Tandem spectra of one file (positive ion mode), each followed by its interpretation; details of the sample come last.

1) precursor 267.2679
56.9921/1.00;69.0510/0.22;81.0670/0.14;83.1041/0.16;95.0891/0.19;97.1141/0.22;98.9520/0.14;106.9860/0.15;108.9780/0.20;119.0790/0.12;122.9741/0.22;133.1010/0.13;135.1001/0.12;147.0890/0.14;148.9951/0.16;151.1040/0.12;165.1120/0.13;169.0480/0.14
No confident match or formula. tR 34.2 min.

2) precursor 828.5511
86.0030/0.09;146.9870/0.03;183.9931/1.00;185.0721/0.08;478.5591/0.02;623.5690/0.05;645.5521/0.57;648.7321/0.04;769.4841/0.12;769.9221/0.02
Best ion formula, uncertain: C46H80NNaO8P+. Another ion of the same compound would help confirm this. tR 34.2 min.

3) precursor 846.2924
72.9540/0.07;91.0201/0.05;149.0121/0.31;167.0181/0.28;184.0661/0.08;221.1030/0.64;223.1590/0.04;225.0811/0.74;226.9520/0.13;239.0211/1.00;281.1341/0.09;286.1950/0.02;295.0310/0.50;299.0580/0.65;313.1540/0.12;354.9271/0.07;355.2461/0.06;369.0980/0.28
Likely siloxane background ion. This scan alone may not settle the call. Confidence 0.93. tR 34.2 min.

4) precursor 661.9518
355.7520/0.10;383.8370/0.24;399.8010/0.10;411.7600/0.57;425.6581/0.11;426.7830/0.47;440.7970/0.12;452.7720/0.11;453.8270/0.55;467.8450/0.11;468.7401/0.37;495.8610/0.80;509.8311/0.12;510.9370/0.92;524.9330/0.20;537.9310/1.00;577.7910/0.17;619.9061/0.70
Likely inorganic or metal-containing ion. Confidence 0.65. tR 34.2 min.

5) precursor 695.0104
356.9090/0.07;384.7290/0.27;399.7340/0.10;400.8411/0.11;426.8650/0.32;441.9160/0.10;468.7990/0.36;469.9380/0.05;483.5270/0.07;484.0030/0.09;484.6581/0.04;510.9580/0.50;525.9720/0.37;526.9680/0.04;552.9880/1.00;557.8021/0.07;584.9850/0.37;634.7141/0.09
Likely inorganic or metal-containing ion. Confidence 0.65. tR 34.2 min.

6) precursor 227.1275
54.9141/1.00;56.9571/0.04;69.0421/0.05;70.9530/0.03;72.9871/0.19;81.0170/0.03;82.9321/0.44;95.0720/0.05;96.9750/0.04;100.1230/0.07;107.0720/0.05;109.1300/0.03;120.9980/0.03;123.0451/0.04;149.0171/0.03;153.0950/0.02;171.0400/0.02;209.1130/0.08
The ion is C12H19O4+. This scan alone may not settle the call. Some main peaks are unassigned, so the spectrum may be mixed. tR 34.2 min.

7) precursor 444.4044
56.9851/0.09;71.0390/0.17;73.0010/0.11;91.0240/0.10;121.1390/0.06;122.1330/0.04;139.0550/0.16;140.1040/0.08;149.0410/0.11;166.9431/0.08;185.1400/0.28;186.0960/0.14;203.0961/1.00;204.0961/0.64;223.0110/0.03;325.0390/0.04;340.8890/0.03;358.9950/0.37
Best ion formula, uncertain: C26H54NO4+. This scan alone may not settle the call. Some main peaks are unassigned, so the spectrum may be mixed. tR 34.2 min.

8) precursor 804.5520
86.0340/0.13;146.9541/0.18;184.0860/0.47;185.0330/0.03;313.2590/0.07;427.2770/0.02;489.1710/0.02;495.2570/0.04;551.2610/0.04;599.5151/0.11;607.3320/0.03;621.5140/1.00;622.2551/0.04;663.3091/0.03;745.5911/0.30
Ion C44H80NNaO8P+, likely [M+Na]+ of C44H80NO8P; structure open. Likely class: Glycerophospholipids. This scan alone may not settle the call. Confidence 0.86. tR 34.2 min.

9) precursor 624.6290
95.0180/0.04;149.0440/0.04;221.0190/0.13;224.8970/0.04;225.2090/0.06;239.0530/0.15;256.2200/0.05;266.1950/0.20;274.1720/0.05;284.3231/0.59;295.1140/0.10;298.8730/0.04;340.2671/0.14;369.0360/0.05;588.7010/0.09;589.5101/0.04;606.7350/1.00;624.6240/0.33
Best ion formula, uncertain: C40H82NO3+. This scan alone may not settle the call. Some main peaks are unassigned, so the spectrum may be mixed. tR 34.2 min.

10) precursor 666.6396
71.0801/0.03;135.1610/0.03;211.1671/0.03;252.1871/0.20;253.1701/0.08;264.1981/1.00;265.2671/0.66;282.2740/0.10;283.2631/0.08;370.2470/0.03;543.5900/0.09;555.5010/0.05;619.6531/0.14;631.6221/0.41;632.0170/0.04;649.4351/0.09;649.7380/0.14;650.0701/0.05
Ion C42H84NO4+, likely [M+H]+ of C42H83NO4; structure open. tR 34.2 min.

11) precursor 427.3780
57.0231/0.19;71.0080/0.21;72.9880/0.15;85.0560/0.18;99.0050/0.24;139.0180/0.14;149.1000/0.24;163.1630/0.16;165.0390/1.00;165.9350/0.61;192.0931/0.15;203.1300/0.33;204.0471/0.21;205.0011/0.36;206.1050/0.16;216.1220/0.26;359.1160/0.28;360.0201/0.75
The ion is C26H51O4+. This scan alone may not settle the call. Some main peaks are unassigned, so the spectrum may be mixed. tR 34.2 min.

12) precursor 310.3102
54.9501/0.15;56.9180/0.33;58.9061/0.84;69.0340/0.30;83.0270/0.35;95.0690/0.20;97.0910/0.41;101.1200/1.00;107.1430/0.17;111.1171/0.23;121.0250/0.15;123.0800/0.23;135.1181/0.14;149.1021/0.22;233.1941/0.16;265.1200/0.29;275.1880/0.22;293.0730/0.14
Best ion formula, uncertain: C20H40NO+. Some main peaks are unassigned, so the spectrum may be mixed. tR 34.2 min.

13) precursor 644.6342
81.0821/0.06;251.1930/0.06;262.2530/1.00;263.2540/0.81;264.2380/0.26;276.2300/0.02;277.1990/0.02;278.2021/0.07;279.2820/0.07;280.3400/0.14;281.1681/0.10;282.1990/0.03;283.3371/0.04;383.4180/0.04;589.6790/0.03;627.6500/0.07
Best ion formula, uncertain: C43H82NO2+. Some main peaks are unassigned, so the spectrum may be mixed. tR 34.2 min.

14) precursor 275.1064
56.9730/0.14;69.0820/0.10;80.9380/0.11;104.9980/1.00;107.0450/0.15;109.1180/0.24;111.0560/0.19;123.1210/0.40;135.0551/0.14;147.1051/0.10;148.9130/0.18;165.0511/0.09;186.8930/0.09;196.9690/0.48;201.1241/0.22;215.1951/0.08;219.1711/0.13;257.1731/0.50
No annotation. tR 34.2 min.

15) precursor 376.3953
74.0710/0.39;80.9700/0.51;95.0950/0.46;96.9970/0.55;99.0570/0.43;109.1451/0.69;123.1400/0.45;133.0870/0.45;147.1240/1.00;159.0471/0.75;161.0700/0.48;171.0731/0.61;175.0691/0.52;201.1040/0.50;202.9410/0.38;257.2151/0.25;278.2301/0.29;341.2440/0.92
No annotation. tR 34.2 min.

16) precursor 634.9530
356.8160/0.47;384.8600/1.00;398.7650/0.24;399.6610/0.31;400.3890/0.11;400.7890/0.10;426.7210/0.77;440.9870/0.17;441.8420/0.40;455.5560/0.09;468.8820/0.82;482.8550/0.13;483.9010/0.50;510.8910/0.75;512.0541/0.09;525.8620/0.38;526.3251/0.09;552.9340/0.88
Likely inorganic or metal-containing ion. Confidence 0.65. tR 34.2 min.

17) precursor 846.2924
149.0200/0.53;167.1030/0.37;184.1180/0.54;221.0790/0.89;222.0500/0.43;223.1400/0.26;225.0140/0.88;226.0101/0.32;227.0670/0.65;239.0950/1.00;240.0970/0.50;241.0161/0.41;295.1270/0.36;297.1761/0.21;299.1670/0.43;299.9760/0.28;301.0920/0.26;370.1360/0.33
Likely siloxane background ion. This scan alone may not settle the call. Confidence 0.93. tR 34.2 min.

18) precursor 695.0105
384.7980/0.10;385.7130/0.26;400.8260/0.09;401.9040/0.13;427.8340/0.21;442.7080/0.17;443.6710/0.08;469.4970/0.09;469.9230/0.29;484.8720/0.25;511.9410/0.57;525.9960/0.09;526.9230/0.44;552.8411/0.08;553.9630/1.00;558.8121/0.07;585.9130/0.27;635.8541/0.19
Likely inorganic or metal-containing ion. Confidence 0.65. tR 34.2 min.

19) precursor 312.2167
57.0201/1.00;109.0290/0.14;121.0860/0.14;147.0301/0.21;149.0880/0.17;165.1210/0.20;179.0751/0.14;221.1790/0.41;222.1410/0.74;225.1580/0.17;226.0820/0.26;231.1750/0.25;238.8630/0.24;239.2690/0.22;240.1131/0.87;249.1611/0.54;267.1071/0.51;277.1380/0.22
Best ion formula, uncertain: C17H30NO4+. tR 34.2 min.

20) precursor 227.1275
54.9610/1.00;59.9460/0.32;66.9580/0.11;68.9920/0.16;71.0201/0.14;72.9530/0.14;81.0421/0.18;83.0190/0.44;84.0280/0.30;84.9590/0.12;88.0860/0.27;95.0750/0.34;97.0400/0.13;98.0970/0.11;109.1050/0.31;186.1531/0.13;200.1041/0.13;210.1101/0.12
Best ion formula, uncertain: C12H19O4+. This scan alone may not settle the call. Some main peaks are unassigned, so the spectrum may be mixed. tR 34.2 min.

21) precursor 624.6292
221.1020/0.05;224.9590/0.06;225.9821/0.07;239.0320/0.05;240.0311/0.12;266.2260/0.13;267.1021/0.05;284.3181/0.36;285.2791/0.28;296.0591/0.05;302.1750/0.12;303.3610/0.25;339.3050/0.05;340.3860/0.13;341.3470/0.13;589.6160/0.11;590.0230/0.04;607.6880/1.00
Best ion formula, uncertain: C40H82NO3+. This scan alone may not settle the call. Some main peaks are unassigned, so the spectrum may be mixed. tR 34.2 min.

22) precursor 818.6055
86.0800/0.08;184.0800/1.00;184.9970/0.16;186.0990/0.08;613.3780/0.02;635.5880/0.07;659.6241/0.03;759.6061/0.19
Best ion formula, uncertain: C48H85NO7P+. This scan alone may not settle the call. tR 34.2 min.

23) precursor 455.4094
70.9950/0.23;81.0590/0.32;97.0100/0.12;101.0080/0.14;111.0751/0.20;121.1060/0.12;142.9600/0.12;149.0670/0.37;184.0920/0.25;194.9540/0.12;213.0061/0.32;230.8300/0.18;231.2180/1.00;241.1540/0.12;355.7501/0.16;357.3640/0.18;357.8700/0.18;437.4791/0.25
Best ion formula, uncertain: C28H55O4+. This scan alone may not settle the call. Some main peaks are unassigned, so the spectrum may be mixed. tR 34.3 min.

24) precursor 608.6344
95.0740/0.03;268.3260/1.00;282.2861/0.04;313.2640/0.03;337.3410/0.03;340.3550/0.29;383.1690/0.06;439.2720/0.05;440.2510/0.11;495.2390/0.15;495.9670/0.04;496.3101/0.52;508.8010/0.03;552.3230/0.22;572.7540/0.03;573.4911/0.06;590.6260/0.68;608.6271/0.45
Best ion formula, uncertain: C40H82NO2+. Some main peaks are unassigned, so the spectrum may be mixed. tR 34.3 min.

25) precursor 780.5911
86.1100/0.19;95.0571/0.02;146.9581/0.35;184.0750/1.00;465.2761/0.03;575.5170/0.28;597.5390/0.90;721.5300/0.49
Best ion formula, uncertain: C45H83NO7P+. tR 34.3 min.
Peaks: 597.5390 C44H69+ | 184.0750 C12H10NO+

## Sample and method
Sample origin: Homo sapiens
Mass spectrometer: Orbitrap Eclipse
Preparation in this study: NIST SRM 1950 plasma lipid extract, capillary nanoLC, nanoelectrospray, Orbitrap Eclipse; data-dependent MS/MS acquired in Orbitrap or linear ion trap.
Method: MS/MS in quadrupole linear ion trap
Material: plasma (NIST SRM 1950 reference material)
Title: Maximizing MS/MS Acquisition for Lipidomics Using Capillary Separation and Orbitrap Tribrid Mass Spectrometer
